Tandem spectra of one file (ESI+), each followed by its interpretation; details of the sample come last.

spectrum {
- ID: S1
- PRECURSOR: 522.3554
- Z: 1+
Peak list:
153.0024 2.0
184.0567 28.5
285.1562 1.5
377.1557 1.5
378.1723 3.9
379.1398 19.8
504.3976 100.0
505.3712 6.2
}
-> Ion formula probably C26H53NO7P+. A better scan would help confirm this. Much of the strong signal is not assigned to this ion. Observed at 1114 s.

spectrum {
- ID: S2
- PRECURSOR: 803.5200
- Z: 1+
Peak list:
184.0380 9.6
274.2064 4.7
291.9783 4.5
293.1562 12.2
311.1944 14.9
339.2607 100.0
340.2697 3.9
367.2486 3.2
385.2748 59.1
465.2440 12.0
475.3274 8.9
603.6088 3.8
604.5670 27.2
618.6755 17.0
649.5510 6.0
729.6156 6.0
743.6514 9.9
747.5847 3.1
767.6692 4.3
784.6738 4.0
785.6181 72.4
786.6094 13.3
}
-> Ion formula probably C46H76O9P+. A better scan would help confirm this. Much of the strong signal is not assigned to this ion. Observed at 1447 s.

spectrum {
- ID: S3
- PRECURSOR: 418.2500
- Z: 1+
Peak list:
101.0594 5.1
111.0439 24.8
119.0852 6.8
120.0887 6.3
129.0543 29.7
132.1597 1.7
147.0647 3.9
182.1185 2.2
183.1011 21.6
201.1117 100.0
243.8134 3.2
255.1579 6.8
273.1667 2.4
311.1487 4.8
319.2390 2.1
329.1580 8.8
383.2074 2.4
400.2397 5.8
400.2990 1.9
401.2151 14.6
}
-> Small ions: 129.0543 C6H9O3+, 119.0852 C9H11+, 111.0439 C6H7O2+, 101.0594 C5H9O2+. Observed at 38 s.

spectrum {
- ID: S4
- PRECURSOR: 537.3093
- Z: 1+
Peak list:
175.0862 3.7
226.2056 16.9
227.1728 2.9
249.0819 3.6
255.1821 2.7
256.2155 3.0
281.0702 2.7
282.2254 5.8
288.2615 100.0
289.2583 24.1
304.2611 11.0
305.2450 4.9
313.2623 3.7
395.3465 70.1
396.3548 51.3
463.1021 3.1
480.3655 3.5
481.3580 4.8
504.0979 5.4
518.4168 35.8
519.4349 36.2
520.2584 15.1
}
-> Ion formula probably C31H47NaO4P+. This ion alone may not settle the call. Much of the strong signal is not assigned to this ion. Observed at 1517 s.

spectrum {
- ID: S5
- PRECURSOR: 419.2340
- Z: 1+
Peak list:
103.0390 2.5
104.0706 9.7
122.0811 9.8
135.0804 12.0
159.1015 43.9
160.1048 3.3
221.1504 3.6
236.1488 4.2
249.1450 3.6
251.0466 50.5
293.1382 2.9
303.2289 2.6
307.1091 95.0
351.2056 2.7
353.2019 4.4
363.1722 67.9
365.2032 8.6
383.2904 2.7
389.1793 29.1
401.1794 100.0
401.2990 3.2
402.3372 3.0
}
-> C24H36O4P+; most likely C24H35O4P as [M+H]+. No structure assigned. Class: Organic phosphoric acids and derivatives. Observed at 957 s.
Peak formulas, by exact mass: 135.0804 C9H11O+; 251.0466 C12H12O4P+; 307.1091 C16H20O4P+; 363.1722 C20H28O4P+
Structure candidates for C24H35O4P [M+H]+, most likely first: CC(C)(C)c1ccc(OP(=O)(O)Oc2ccccc2C(C)(C)C)c(C(C)(C)C)c1 0.07; CCCCOP(=O)(Oc1ccc(C(C)(C)C)cc1)Oc1ccc(C(C)(C)C)cc1 (in silico) 0.06; none of these 0.87

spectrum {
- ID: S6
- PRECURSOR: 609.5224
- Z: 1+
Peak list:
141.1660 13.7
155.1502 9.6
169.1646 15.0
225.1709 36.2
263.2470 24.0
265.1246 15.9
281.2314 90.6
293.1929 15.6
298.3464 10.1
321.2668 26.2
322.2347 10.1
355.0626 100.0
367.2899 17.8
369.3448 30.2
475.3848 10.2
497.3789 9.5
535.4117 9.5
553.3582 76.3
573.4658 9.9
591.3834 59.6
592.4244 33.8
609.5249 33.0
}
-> Ion formula probably C41H69O3+. This ion alone may not settle the call. Much of the strong signal is not assigned to this ion. Observed at 1532 s.

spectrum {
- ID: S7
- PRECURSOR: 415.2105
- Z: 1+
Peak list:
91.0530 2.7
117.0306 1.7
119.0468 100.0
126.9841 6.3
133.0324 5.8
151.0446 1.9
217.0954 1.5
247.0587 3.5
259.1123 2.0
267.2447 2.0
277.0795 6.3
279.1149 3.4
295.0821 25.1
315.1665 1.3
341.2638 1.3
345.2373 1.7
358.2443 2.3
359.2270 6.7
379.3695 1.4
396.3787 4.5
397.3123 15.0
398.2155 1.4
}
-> Ion formula probably C24H31O6+. Much of the strong signal is not assigned to this ion. Observed at 1488 s.

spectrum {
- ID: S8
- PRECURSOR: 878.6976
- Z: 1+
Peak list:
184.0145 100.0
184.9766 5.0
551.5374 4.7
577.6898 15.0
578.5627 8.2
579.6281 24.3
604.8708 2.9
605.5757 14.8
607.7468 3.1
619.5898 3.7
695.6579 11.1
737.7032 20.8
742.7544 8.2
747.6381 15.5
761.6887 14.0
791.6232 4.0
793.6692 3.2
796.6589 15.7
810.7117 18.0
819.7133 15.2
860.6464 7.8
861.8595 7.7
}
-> Tentatively the lipid PC 44:3 (C52H98NO8P, [M+H-H2O]+). Observed at 3356 s.
Peak formulas, by exact mass: 551.5374 C36H71O3+; 695.6579 C47H85NO2+•; 747.6381 C47H88O4P+; 796.6589 C47H91NO6P+

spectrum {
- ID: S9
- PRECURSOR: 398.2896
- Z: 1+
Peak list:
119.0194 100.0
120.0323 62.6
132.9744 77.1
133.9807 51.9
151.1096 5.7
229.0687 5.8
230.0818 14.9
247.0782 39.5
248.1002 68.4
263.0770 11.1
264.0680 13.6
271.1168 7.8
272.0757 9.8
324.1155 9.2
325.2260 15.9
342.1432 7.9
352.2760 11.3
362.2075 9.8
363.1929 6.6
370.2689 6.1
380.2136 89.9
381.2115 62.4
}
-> Ion formula probably C22H40NO5+. A better scan would help confirm this. Much of the strong signal is not assigned to this ion. Observed at 720 s.

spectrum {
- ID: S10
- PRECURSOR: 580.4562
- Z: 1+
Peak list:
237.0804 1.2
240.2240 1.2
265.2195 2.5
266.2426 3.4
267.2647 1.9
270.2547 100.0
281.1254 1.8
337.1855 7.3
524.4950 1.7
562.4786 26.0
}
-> Formula candidates: C34H62NO6+ 0.10. Observed at 1564 s.

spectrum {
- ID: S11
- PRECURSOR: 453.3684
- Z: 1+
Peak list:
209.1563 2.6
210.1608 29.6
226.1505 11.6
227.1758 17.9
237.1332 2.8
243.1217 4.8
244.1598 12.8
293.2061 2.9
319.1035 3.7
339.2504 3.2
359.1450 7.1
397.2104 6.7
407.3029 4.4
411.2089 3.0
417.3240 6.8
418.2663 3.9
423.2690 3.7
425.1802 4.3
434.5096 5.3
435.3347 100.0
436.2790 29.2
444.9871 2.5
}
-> Ion formula probably C26H49N2O4+. A better scan would help confirm this. Observed at 593 s.
Peak formulas, by exact mass: 227.1758 C12H23N2O2+; 435.3347 C26H45NO4+•

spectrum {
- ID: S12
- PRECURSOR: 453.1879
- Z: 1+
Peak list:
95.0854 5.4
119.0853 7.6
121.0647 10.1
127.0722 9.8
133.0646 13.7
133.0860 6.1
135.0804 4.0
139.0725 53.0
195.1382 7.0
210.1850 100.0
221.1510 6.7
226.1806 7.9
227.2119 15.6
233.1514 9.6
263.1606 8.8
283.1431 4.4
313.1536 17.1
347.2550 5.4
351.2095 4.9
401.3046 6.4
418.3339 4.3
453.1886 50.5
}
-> Small ions: 133.0860 C6H13O3+, 121.0647 C8H9O+, 119.0853 C9H11+, 95.0854 C7H11+. Observed at 810 s.

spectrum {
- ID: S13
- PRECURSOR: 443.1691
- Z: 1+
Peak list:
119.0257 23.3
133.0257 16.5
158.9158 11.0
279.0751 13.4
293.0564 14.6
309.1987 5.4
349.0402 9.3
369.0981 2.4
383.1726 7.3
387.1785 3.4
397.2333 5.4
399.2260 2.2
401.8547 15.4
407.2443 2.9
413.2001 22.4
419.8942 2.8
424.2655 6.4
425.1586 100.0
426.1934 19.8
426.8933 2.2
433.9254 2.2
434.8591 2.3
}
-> Ion formula probably C24H27O8+. Much of the strong signal is not assigned to this ion. Observed at 507 s.

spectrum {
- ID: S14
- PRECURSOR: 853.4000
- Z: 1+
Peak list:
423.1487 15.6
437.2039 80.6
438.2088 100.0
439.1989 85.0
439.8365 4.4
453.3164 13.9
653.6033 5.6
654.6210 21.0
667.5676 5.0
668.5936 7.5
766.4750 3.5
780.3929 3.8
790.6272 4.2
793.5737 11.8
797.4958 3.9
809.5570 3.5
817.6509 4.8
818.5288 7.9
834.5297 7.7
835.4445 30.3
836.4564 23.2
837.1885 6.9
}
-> Ion formula probably C47H57N4O11+. Observed at 655 s.
Peak formulas, by exact mass: 423.1487 C30H19N2O+; 438.2088 C17H32N3O10+

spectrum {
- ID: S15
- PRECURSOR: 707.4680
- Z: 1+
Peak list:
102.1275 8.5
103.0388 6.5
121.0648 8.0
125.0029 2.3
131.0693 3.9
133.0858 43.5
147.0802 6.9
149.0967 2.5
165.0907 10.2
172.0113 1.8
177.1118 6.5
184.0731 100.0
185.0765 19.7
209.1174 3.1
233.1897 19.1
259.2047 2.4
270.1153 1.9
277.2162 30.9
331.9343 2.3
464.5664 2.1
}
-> Small ions: 133.0858 C6H13O3+, 121.0648 C8H9O+, 103.0388 C4H7O3+, 102.1275 C6H16N+. Possible markers: 133.0858 (polyethylene glycol unit). Observed at 818 s.

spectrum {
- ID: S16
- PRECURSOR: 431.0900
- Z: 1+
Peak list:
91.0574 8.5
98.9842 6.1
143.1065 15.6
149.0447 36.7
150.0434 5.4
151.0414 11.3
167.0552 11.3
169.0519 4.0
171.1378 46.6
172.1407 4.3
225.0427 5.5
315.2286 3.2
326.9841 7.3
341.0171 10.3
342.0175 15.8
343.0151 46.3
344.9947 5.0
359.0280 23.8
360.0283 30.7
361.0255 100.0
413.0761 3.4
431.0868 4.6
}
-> Formula candidates: C20H19N2O7S+ 0.66. Top candidate: [M+H]+ of C20H18N2O7S. If C20H19N2O7S+: main product ions: 167.0552 C5H11O6+, 149.0447 C5H9O5+, 91.0574 C4H11S+. Observed at 1395 s.

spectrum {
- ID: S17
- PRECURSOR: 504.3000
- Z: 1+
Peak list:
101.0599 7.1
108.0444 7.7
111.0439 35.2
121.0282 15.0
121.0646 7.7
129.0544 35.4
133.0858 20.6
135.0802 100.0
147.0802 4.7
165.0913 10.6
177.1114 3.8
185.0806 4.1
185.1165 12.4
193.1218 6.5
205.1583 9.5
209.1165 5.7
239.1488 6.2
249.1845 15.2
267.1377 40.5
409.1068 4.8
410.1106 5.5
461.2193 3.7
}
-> Ion formula probably C21H46NO12+. The call may need more than this one scan. Observed at 720 s.
Peak formulas, by exact mass: 101.0599 C5H9O2+; 111.0439 C6H7O2+; 121.0282 C7H5O2+; 121.0646 C8H9O+; 129.0544 C6H9O3+; 133.0858 C6H13O3+; 135.0802 C9H11O+; 147.0802 C10H11O+; 165.0913 C10H13O2+; 185.0806 C9H13O4+; 185.1165 C10H17O3+; 193.1218 C12H17O2+; 205.1583 C14H21O+; 209.1165 C12H17O3+; 239.1488 C10H23O6+; 249.1845 C16H25O2+; 267.1377 C18H19O2+
Structure candidates for C21H42O12 [M+NH4]+, most likely first: COC(=O)COCCOCCOCCOCCOCCOCCOCCOCCOCCO 0.24; none of these 0.76

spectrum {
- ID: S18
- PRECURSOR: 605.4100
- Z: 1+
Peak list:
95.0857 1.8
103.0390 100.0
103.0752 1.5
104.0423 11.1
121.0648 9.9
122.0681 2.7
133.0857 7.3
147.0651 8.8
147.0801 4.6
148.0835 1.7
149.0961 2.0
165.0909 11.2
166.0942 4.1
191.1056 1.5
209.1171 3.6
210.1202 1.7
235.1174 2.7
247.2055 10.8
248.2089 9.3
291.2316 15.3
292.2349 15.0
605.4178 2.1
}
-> Small ions: 147.0651 C6H11O4+, 133.0857 C6H13O3+, 121.0648 C8H9O+, 103.0390 C4H7O3+. Observed at 977 s.

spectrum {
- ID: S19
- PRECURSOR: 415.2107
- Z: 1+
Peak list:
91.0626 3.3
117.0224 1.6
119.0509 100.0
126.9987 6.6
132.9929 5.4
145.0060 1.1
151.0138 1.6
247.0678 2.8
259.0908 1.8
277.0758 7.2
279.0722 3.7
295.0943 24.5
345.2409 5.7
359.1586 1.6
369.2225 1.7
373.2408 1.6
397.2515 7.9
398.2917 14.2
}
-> Ion formula probably C24H31O6+. This ion alone may not settle the call. Much of the strong signal is not assigned to this ion. Observed at 953 s.

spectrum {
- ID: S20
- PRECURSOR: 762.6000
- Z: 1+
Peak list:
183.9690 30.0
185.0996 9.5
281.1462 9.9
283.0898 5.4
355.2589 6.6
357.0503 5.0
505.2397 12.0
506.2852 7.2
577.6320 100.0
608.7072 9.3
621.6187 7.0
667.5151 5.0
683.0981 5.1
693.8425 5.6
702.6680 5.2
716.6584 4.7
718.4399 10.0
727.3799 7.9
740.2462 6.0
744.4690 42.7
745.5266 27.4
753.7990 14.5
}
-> Ion formula probably C42H85NO8P+. Much of the strong signal is not assigned to this ion. Observed at 20 s.

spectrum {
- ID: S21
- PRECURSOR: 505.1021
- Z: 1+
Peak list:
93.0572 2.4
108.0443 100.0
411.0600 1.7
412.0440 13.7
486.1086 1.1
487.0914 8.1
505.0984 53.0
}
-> Formula candidates: C29H17N2O7+ 0.29. Small ions: 108.0443 C6H6NO+. Observed at 170 s.

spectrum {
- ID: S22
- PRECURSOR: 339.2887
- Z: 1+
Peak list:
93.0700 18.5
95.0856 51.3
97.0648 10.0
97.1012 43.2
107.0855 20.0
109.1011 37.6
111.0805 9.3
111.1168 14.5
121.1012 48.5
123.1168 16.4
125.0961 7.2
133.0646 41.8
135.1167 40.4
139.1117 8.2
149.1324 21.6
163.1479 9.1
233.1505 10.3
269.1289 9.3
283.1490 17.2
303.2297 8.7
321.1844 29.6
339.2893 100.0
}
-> C21H39O3+; most likely C21H40O4 as [M+H-H2O]+. No structure assigned. Observed at 779 s.
Peak formulas, by exact mass: 93.0700 C7H9+; 95.0856 C7H11+; 97.0648 C6H9O+; 97.1012 C7H13+; 107.0855 C8H11+; 109.1011 C8H13+; 111.0805 C7H11O+; 111.1168 C8H15+; 121.1012 C9H13+; 123.1168 C9H15+; 125.0961 C8H13O+; 133.0646 C9H9O+; 135.1167 C10H15+; 139.1117 C9H15O+; 149.1324 C11H17+; 163.1479 C12H19+; 339.2893 precursor

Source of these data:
Organism: Homo sapiens
MS platform: LTQ Orbitrap Velos
Preparation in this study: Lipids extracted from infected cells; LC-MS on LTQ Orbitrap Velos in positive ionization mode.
Run details: material: cells; dose: MOI 5; strain: 2B4; time: 48 h post-infection; treatment: mock infection; method: lipidomics, positive ionization, LTQ Orbitrap Velos
Data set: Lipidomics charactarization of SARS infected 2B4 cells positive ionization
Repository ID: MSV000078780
